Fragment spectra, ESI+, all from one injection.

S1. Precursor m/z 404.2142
70.0653 106 C4H8N+
72.0808 154 C4H10N+
74.0601 54 C3H8NO+
84.0443 109 C4H6NO+
84.0809 54 C5H10N+
86.0964 999 C5H12N+
87.0554 91 C3H7N2O+
101.0710 244 C4H9N2O+
102.0550 55 C4H8NO2+
110.0712 139 C5H8N3+
129.1025 97 C6H13N2O+
133.0607 169 C4H9N2O3+
143.1178 253 C7H15N2O+
157.1337 83 C8H17N2O+
159.0764 77 C6H11N2O3+
159.1126 171 C7H15N2O2+
171.1127 81 C8H15N2O2+
173.1285 63 C8H17N2O2+
186.1237 88 C8H16N3O2+
187.1439 139 C9H19N2O2+
199.0719 53 C8H11N2O4+
201.0869 169 C8H13N2O4+
216.0977 184 C8H14N3O4+
217.0817 136 C8H13N2O5+
253.1656 80
270.1923 57 C12H24N5O2+
273.1188 61 C10H17N4O5+
288.2033 74 C12H26N5O3+
Interpretation: C16H30N5O7+; most likely C16H29N5O7 as [M+H]+. No structure assigned. Class: Polypeptides. A better scan would help confirm this. Eluted at 124 s.
Structure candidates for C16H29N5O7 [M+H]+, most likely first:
- CC(C)CC(NC(=O)C(N)C(C)O)C(=O)NC(CC(N)=O)C(=O)NCC(=O)O (in silico) 7%
- CCC(C)C(NC(=O)C(N)C(C)O)C(=O)NC(CC(N)=O)C(=O)NCC(=O)O (in silico) 3%
- none of these 90%

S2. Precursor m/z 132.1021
61.0109 39
72.9372 434
86.0964 999 C5H12N+
87.0264 65
87.0997 35
90.0549 52 C3H8NO2+
90.9477 140
113.9637 298
117.0573 31
132.1015 36 C6H14NO2+ precursor
Interpretation: [M+H]+ of C6H13NO2; a weak lead is Isoleucine, CCC(C)C(N)C(=O)O or something close to it. Class: Carboxylic acids and derivatives. Eluted at 119 s.
Structure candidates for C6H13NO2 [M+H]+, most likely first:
- Isoleucine, CCC(C)C(N)C(=O)O 60%
- Leucine, CC(C)CC(N)C(=O)O 6%
- none of these 34%

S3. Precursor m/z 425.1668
136.0757 999 C8H10NO+
147.0442 54 C9H7O2+
148.0605 54 C5H10NO4+
191.0813 32
203.0661 61 C7H11N2O5+
228.0502 85 C9H10NO6+
233.0921 177 C12H13N2O3+
245.0768 134 C9H13N2O6+
250.1176 33
251.1023 36
261.0870 74 C13H13N2O4+
262.1034 95 C9H16N3O6+
278.1131 57 C13H16N3O4+
362.1334 32
Interpretation: [M+H]+ of C18H24N4O8; a weak lead is Tyr-Asn-Glu, NC(=O)CC(NC(=O)C(N)Cc1ccc(O)cc1)C(=O)NC(CCC(=O)O)C(=O)O or something close to it. Eluted at 120 s.
Structure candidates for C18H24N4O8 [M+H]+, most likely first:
- Tyr-Asn-Glu, NC(=O)CC(NC(=O)C(N)Cc1ccc(O)cc1)C(=O)NC(CCC(=O)O)C(=O)O 58%
- none of these 42%

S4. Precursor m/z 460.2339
70.0652 391 C4H8N+
72.0808 53 C4H10N+
84.0808 91 C5H10N+
86.0964 66 C5H12N+
104.0529 38 C4H10NS+
112.0869 77 C5H10N3+
113.0711 28 C5H9N2O+
115.0865 90 C5H11N2O+
127.0865 38 C6H11N2O+
129.1022 171 C6H13N2O+
140.0817 71 C6H10N3O+
155.0816 55 C7H11N2O2+
158.0924 75 C6H12N3O2+
175.1190 171 C6H15N4O2+
189.0690 31
212.1394 88 C10H18N3O2+
213.1236 28 C10H17N2O3+
215.1145 31 C8H15N4O3+
255.1450 435 C11H19N4O3+
260.1239 32 C10H18N3O5+
272.1712 41 C11H22N5O3+
286.1218 31 C12H20N3O3S+
289.1329 58 C11H21N4O3S+
312.1662 282 C13H22N5O4+
329.1915 27
426.1787 31
443.2065 185 C18H31N6O5S+
460.2330 999 C18H34N7O5S+ precursor
Interpretation: C18H34N7O5S+; most likely C18H33N7O5S as [M+H]+. No structure assigned. Eluted at 121 s.
Structure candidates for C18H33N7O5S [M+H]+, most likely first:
- CSCCC(N)C(=O)NCC(=O)N1CCCC1C(=O)NC(CCCNC(=N)N)C(=O)O (in silico) 14%
- CSCCC(NC(=O)CN)C(=O)N1CCCC1C(=O)NC(CCCN=C(N)N)C(=O)O 3%
- none of these 83%

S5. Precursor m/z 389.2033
70.0653 31
72.0808 71 C4H10N+
84.0444 82 C4H6NO+
84.0808 36
86.0964 999 C5H12N+
102.0551 35
129.1023 75 C6H13N2O+
130.0499 100 C5H8NO3+
131.1179 314 C6H15N2O+
147.0764 96 C5H11N2O3+
148.0608 50 C5H10NO4+
196.1444 79 C10H18N3O+
197.1285 80 C10H17N2O2+
201.0863 33
208.0970 56 C11H14NO3+
214.1550 51 C10H20N3O2+
215.1392 73 C10H19N2O3+
225.1234 96 C11H17N2O3+
241.0818 92 C10H13N2O5+
242.1500 94 C11H20N3O3+
258.1082 175 C10H16N3O5+
259.0919 161 C10H15N2O6+
276.1185 34
Interpretation: [M+H]+ of C16H28N4O7; a weak lead is Leu-Gln-Glu, CC(C)CC(N)C(=O)NC(CCC(N)=O)C(=O)NC(CCC(=O)O)C(=O)O or something close to it. Eluted at 124 s.
Structure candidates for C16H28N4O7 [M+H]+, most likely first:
- Ile-Gln-Glu, CCC(C)C(N)C(=O)NC(CCC(N)=O)C(=O)NC(CCC(=O)O)C(=O)O 17%
- Leu-Gln-Glu, CC(C)CC(N)C(=O)NC(CCC(N)=O)C(=O)NC(CCC(=O)O)C(=O)O 11%
- none of these 72%

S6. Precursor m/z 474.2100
70.0652 66 C4H8N+
72.0809 209 C4H10N+
84.0443 73 C4H6NO+
86.0965 39
110.0713 999 C5H8N3+
120.0809 112 C8H10N+
129.0659 35
130.0500 83 C5H8NO3+
133.0607 127 C4H9N2O3+
138.0662 87 C6H8N3O+
147.0764 150 C5H11N2O3+
171.1492 269 C9H19N2O+
190.0821 68 C6H12N3O4+
199.1441 136 C10H19N2O2+
205.0975 41 C11H13N2O2+
212.1187 112 C13H14N3+
223.0712 75 C10H11N2O4+
225.1707 34
240.0939 63 C5H14N5O6+
241.0816 193 C10H13N2O5+
257.1396 586 C14H17N4O+
258.1086 233 C10H16N3O5+
285.1344 425 C15H17N4O2+
324.1454 131 C17H18N5O2+
Interpretation: C21H28N7O6+; most likely C21H27N7O6 as [M+H]+. No structure assigned. Class: Polypeptides. Eluted at 121 s.
Structure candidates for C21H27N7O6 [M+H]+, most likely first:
- NC(=O)CC(NC(=O)CNC(=O)C(Cc1ccccc1)NC(=O)C(N)Cc1cnc[nH]1)C(=O)O (in silico) 5%
- NC(=O)CC(NC(=O)C(Cc1ccccc1)NC(=O)C(N)Cc1cnc[nH]1)C(=O)NCC(=O)O (in silico) 4%
- NC(Cc1ccccc1)C(=O)NC(Cc1cnc[nH]1)C(=O)NCC(=O)NCC(=O)NCC(=O)O (in silico) 3%
- none of these 88%

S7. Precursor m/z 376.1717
84.0444 31
86.0964 999 C5H12N+
87.0996 44
102.0550 43 C4H8NO2+
129.1024 40 C6H13N2O+
130.0499 77 C5H8NO3+
131.1180 92 C6H15N2O+
134.0448 34
148.0604 165 C5H10NO4+
157.1334 47 C8H17N2O+
183.1128 123 C9H15N2O2+
185.0554 45 C7H9N2O4+
201.1232 186 C9H17N2O3+
203.0656 34
215.1389 43 C10H19N2O3+
228.0506 39
229.1182 95 C10H17N2O4+
244.0929 47 C9H14N3O5+
245.0765 139 C9H13N2O6+
263.0869 165 C9H15N2O7+
Interpretation: [M+H]+ of C15H25N3O8; a weak lead is Ile-Asp-Glu, CCC(C)C(N)C(=O)NC(CC(=O)O)C(=O)NC(CCC(=O)O)C(=O)O or something close to it. Class: Polypeptides. Eluted at 124 s.
Structure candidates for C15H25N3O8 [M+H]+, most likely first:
- Ile-Asp-Glu, CCC(C)C(N)C(=O)NC(CC(=O)O)C(=O)NC(CCC(=O)O)C(=O)O 38%
- Leu-Asp-Glu, CC(C)CC(N)C(=O)NC(CC(=O)O)C(=O)NC(CCC(=O)O)C(=O)O 5%
- none of these 57%

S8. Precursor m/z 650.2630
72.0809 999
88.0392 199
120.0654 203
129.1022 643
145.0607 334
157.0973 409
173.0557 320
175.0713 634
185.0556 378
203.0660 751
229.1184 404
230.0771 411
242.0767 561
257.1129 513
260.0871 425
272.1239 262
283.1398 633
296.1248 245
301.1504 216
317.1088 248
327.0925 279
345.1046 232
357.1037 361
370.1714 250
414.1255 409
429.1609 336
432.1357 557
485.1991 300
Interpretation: Fragments with one fitting formula: 173.0557 C6H9N2O4+, 157.0973 C7H13N2O2+, 145.0607 C5H9N2O3+, 129.1022 C6H13N2O+, 120.0654 C4H10NO3+, 88.0392 C3H6NO2+, 72.0809 C4H10N+. No formula scored well. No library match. Eluted at 124 s.

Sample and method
Study organism: Mammalia
Mass spectrometer: Q Exactive
Material: in vitro digested food
Method: LC-MS/MS, Q Exactive, DDA
Extract: 50% methanol
Dataset: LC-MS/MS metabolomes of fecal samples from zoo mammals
Keywords: Feces
Repository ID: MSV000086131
